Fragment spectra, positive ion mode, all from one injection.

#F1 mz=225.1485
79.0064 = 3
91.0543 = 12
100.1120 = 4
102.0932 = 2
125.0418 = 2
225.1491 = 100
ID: C13H21O3+; most likely C13H20O3 as [M+H]+. No structure assigned. (p = 0.71). tR 620 s.
Peaks: 91.0543 = C7H7+; 225.1491 = C13H21O3+ precursor

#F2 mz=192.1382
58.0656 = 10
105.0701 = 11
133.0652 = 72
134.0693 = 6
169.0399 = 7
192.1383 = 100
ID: C12H18NO+; most likely C12H18NO as [M]+. No structure assigned. (p = 0.72). tR 592 s.
Structure candidates for C12H18NO [M]+, most likely first: (4-acetylphenyl)methyl-trimethylazanium, CC(=O)c1ccc(C[N+](C)(C)C)cc1: 48%; trimethyl-(2-oxo-3-phenylpropyl)azanium, C[N+](C)(C)CC(=O)Cc1ccccc1: 6%; none of these: 46%
Peaks: 58.0656 = C3H8N+; 105.0701 = C8H9+ (loss of C4H9NO); 133.0652 = C9H9O+ (loss of C3H9N); 192.1383 = C12H18NO+ precursor

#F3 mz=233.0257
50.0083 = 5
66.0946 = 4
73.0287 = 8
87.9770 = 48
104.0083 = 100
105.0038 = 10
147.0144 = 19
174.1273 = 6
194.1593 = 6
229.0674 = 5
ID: Formula: undetermined. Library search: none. tR 247 s.

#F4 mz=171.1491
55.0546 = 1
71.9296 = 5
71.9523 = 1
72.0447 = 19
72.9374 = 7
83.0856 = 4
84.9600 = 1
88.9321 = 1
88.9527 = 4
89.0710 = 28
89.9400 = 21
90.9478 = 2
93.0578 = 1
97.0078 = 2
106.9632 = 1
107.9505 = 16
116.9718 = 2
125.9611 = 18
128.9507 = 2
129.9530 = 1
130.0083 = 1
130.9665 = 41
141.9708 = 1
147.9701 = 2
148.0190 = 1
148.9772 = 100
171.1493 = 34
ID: Ion formula probably C9H19N2O+. Some main peaks are unassigned, so the spectrum may be mixed. tR 900 s.

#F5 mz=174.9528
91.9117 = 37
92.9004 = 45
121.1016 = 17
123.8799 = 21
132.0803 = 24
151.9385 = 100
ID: Likely inorganic or metal-containing ion. (p = 0.65). tR 172 s.

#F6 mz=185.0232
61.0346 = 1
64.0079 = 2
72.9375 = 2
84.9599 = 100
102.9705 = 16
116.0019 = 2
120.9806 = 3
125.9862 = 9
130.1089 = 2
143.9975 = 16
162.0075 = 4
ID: Reads as calcium adduct ion (CaC5H9N2O3+). (p = 0.93). tR 408 s.

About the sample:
Instrument: Q Exactive
Study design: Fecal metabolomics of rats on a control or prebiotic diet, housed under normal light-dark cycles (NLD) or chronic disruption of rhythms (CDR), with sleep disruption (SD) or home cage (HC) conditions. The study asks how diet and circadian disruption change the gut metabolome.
Run details: run type: blank
Dataset: ONR Primary - Rat - fecal
Keywords: ONR, Stool, metabolomics, sleep, GNPS
